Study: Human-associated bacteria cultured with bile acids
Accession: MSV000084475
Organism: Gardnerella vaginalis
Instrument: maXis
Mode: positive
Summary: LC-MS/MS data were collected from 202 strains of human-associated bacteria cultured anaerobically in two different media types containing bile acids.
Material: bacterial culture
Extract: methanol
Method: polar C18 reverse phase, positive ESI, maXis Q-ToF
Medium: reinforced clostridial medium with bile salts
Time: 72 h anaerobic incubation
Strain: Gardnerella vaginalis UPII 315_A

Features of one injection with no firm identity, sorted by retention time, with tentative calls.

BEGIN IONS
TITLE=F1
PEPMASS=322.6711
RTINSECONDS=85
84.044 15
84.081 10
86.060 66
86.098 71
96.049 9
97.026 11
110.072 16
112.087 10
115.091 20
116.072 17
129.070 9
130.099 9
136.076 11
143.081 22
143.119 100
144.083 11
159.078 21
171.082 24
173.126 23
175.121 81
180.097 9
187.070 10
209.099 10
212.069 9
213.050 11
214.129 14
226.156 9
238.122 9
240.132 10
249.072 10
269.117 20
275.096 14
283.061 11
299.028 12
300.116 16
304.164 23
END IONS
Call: Fragments with one fitting formula: 86.060 C4H8NO+, 84.081 C5H10N+, 84.044 C4H6NO+.

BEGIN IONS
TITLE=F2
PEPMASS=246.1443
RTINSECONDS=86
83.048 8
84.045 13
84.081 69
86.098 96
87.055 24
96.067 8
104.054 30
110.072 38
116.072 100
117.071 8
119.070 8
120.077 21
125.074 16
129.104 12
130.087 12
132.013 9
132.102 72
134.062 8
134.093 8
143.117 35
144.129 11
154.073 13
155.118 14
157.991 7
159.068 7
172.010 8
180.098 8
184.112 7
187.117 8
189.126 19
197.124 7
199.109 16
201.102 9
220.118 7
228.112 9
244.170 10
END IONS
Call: Ion C10H20N3O4+, likely [M+H]+ of C10H19N3O4; structure open. Likely class: Carboxylic acids and derivatives.
Annotated peaks: 199.109 C9H15N2O3+; 180.098 C5H14N3O4+; 155.118 C8H15N2O+; 154.073 C7H10N2O2+•; 143.117 C7H15N2O+; 134.093 C4H12N3O2+; 132.102 C6H14NO2+; 130.087 C6H12NO2+; 120.077 C3H10N3O2+; 119.070 C5H11O3+; 110.072 C5H8N3+; 87.055 C3H7N2O+; 84.081 C5H10N+; 84.045 C4H6NO+
Chance of each structure for C10H19N3O4 [M+H]+: Gly-Gly-Ile, CCC(C)C(NC(=O)CNC(=O)CN)C(=O)O 25%; Gly-Gly-Leu, CC(C)CC(NC(=O)CNC(=O)CN)C(=O)O 19%; other 56%

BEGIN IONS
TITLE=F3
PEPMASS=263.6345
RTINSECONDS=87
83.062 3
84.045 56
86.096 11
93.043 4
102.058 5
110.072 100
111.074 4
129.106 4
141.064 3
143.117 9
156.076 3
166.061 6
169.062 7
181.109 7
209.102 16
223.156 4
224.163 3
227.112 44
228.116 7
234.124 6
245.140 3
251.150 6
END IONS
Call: No annotation.

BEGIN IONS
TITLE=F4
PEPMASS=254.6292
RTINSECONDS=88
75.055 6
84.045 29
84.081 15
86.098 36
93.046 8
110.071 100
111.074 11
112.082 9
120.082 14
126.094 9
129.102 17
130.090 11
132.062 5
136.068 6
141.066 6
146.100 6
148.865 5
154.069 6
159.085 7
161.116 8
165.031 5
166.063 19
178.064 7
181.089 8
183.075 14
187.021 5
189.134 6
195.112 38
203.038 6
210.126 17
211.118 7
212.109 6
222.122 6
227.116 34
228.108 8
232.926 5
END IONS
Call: No annotation.

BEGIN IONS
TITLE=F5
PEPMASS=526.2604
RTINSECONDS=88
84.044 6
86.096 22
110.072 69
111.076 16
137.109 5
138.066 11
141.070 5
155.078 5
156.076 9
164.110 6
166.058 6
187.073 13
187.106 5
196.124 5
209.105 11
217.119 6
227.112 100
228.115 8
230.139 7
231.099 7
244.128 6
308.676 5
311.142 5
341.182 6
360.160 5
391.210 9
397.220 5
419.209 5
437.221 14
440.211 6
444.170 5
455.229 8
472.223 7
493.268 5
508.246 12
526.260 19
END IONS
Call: Tentatively CC(C)CC(NC(=O)CNC(=O)C(N)CCC(=O)O)C(=O)NC(Cc1cnc[nH]1)C(=O)NC(C)C(=O)O or a related isomer (C22H35N7O8, [M+H]+). Likely class: Polypeptides.
Annotated peaks: 526.260 C22H36N7O8+ precursor; 437.221 C15H31N7O8+•; 397.220 C17H29N6O5+; 341.182 C15H25N4O5+; 217.119 C9H17N2O4+; 156.076 C6H10N3O2+; 141.070 C11H9+; 138.066 C6H8N3O+; 110.072 C5H8N3+; 86.096 C5H12N+; 84.044 C4H6NO+
Chance of each structure for C22H35N7O8 [M+H]+: CC(C)CC(NC(=O)CNC(=O)C(N)CCC(=O)O)C(=O)NC(Cc1cnc[nH]1)C(=O)NC(C)C(=O)O 13%; other 87%

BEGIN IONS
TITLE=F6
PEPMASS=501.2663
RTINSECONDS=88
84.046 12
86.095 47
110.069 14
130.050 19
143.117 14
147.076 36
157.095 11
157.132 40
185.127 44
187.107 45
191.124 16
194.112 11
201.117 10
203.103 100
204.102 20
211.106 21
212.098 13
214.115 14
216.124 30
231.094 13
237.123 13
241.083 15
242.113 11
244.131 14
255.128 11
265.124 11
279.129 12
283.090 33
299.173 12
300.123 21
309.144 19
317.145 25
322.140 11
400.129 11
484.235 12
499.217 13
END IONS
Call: Best ion formula, uncertain: C21H37N6O8+.
Annotated peaks: 322.140 C15H20N3O5+; 317.145 C12H21N4O6+; 283.090 C7H15N4O8+; 279.129 C9H19N4O6+; 242.113 C10H16N3O4+; 237.123 C12H17N2O3+; 231.094 C4H15N4O7+; 204.102 C12H14NO2+; 203.103 C8H15N2O4+; 147.076 C5H11N2O3+; 143.117 C7H15N2O+; 130.050 C5H8NO3+
Chance of each structure for C21H36N6O8 [M+H]+: CC(C)CC(NC(=O)C(C)N)C(=O)NC(CC(N)=O)C(=O)NC(CO)C(=O)N1CCCC1C(=O)O 14%; CCC(C)C(N)C(=O)NC(C)C(=O)NCC(=O)NCC(=O)N1CCCC1C(=O)NC(CO)C(=O)O 4%; other 82%

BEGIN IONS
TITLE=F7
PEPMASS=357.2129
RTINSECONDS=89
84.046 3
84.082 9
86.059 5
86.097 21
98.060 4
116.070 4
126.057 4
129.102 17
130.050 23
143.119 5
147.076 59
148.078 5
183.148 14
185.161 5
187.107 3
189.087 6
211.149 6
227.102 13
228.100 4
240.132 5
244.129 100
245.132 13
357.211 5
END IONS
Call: Tentatively Ile-Pro-Gln, CCC(C)C(N)C(=O)N1CCCC1C(=O)NC(CCC(N)=O)C(=O)O or a related isomer (C16H28N4O5, [M+H]+).
Annotated peaks: 357.211 C16H29N4O5+ precursor; 244.129 C10H18N3O4+; 227.102 C10H15N2O4+; 189.087 C7H13N2O4+; 147.076 C5H11N2O3+; 143.119 C7H15N2O+; 130.050 C5H8NO3+; 129.102 C6H13N2O+; 86.097 C5H12N+; 84.082 C5H10N+
Chance of each structure for C16H28N4O5 [M+H]+: Ile-Pro-Gln, CCC(C)C(N)C(=O)N1CCCC1C(=O)NC(CCC(N)=O)C(=O)O 38%; Leu-Pro-Gln, CC(C)CC(N)C(=O)N1CCCC1C(=O)NC(CCC(N)=O)C(=O)O 20%; other 42%

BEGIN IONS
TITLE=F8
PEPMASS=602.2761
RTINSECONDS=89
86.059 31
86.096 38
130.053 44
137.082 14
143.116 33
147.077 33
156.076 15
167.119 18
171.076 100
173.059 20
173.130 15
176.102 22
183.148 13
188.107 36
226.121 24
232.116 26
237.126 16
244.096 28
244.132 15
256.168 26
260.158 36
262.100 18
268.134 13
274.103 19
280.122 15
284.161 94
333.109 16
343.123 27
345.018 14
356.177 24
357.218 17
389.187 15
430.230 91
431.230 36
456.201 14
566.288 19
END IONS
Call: Ion C24H40N7O11+, likely [M+H]+ of C24H39N7O11; structure open. A better scan would help confirm this.
Annotated peaks: 389.187 C12H29N4O10+; 357.218 C21H29N2O3+; 356.177 C11H26N5O8+; 345.018 C9H7N5O10+•; 333.109 C16H17N2O6+; 280.122 C17H16N2O2+•; 268.134 C17H18NO2+; 244.132 C15H18NO2+; 244.096 C14H14NO3+; 237.126 C15H15N3+•; 188.107 C12H14NO+; 176.102 C6H14N3O3+; 173.059 C9H7N3O+•; 171.076 C7H11N2O3+; 167.119 C9H15N2O+; 147.077 C5H11N2O3+; 130.053 C8H6N2+•; 86.096 C5H12N+

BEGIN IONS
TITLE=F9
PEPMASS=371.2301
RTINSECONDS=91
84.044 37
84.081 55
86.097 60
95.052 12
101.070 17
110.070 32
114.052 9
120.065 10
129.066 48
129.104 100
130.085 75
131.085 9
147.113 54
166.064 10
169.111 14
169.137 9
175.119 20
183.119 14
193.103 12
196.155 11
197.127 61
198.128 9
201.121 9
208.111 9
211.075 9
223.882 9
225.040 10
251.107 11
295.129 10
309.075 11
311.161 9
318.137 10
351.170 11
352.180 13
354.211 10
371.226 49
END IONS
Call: Composition C17H31N4O5+; not identified further. A better scan would help confirm this.
Annotated peaks: 371.226 C17H31N4O5+ precursor; 311.161 C15H23N2O5+; 208.111 C15H14N+; 175.119 C6H15N4O2+; 147.113 C6H15N2O2+; 131.085 C10H11+; 129.066 C5H9N2O2+; 86.097 C5H12N+; 84.081 C5H10N+; 84.044 C4H6NO+

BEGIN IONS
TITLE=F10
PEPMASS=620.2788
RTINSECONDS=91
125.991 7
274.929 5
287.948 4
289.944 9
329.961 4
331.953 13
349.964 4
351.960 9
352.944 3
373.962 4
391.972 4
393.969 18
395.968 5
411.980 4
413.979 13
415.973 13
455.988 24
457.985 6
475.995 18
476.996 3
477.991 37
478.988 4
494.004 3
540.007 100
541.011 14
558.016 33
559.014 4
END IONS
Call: Composition C25H42N5O13+; not identified further. A better scan would help confirm this. Some main peaks are unassigned, so the spectrum may be mixed.

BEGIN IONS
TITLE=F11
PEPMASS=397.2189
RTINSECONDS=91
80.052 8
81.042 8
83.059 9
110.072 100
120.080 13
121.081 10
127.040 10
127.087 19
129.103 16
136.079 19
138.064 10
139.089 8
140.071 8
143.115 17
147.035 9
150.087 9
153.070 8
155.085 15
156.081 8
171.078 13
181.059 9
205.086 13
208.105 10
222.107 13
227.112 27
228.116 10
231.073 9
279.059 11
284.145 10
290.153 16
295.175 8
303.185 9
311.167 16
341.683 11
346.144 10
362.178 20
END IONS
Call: Best ion formula, uncertain: C17H29N6O5+.
Annotated peaks: 231.073 C7H11N4O5+; 208.105 C5H14N5O4+; 205.086 C12H13O3+; 171.078 C7H11N2O3+; 156.081 C11H10N+; 153.070 C12H9+; 150.087 C4H12N3O3+; 140.071 C7H10NO2+; 129.103 C6H13N2O+; 127.087 C6H11N2O+; 127.040 C6H7O3+; 120.080 C8H10N+; 110.072 C5H8N3+

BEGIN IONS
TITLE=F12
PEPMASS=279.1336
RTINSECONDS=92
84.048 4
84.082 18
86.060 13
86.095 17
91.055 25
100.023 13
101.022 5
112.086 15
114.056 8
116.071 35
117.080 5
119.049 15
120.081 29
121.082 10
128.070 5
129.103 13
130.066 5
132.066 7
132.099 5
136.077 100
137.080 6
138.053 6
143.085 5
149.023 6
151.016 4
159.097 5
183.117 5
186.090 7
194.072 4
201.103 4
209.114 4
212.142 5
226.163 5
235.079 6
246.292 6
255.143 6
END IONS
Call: Ion C14H19N2O4+, likely [M+H]+ of C14H18N2O4; structure open.
Annotated peaks: 201.103 C12H13N2O+; 149.023 C8H5O3+; 143.085 C11H11+; 136.077 C8H10NO+; 132.066 C5H10NO3+; 130.066 C9H8N+; 129.103 C6H13N2O+; 120.081 C8H10N+; 119.049 C8H7O+; 116.071 C5H10NO2+; 114.056 C5H8NO2+; 91.055 C7H7+; 86.060 C4H8NO+; 84.082 C5H10N+
Chance of each structure for C14H18N2O4 [M+H]+: tyrosyl-proline, NC(Cc1ccc(O)cc1)C(=O)N1CCCC1C(=O)O 10%; other 90%

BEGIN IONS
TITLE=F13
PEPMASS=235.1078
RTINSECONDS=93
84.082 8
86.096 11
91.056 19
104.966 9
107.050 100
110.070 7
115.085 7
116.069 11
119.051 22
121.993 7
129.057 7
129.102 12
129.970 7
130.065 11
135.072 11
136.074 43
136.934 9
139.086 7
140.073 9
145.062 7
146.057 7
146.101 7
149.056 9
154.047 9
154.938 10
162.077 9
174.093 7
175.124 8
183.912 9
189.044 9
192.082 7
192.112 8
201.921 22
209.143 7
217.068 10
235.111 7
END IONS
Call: Ion C12H15N2O3+, likely [M+H]+ of C12H14N2O3; structure open.

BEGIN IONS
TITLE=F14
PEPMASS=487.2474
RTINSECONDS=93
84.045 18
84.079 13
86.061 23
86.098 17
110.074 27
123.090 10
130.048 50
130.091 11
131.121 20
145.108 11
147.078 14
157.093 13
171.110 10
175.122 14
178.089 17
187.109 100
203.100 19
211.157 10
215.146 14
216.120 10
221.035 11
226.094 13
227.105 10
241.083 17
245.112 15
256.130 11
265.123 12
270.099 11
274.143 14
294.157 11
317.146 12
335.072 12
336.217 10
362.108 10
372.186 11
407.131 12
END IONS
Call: Fragments with one fitting formula: 145.108 C5H13N4O+, 84.045 C4H6NO+.

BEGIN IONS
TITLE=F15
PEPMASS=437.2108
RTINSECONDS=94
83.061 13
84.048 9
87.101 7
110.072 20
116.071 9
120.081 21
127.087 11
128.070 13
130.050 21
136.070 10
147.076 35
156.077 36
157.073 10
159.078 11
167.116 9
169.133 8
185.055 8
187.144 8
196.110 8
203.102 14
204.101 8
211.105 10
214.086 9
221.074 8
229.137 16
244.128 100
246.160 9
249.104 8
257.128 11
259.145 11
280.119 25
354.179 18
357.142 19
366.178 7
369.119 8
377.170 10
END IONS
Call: Fragments with one fitting formula: 147.076 C5H11N2O3+, 130.050 C5H8NO3+, 127.087 C6H11N2O+, 120.081 C8H10N+, 116.071 C5H10NO2+, 83.061 C4H7N2+.

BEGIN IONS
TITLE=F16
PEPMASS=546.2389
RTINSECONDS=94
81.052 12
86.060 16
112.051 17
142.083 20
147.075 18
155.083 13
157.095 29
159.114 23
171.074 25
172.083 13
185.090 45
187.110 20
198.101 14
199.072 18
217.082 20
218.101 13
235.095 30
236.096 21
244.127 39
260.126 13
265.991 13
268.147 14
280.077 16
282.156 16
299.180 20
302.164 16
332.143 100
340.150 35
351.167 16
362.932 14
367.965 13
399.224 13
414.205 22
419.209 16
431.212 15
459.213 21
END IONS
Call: Best ion formula, uncertain: C22H36N5O11+. A better scan would help confirm this.
Annotated peaks: 431.212 C18H31N4O8+; 340.150 C15H22N3O6+; 332.143 C8H22N5O9+; 302.164 C20H20N3+; 268.147 C18H20O2+•; 244.127 C5H18N5O6+; 236.096 C15H12N2O+•; 235.095 C11H13N3O3+•; 217.082 C8H13N2O5+; 199.072 C8H11N2O4+; 187.110 C11H13N3+•; 172.083 C5H10N5O2+; 159.114 C7H15N2O2+; 155.083 C7H11N2O2+; 112.051 C4H6N3O+; 86.060 C4H8NO+
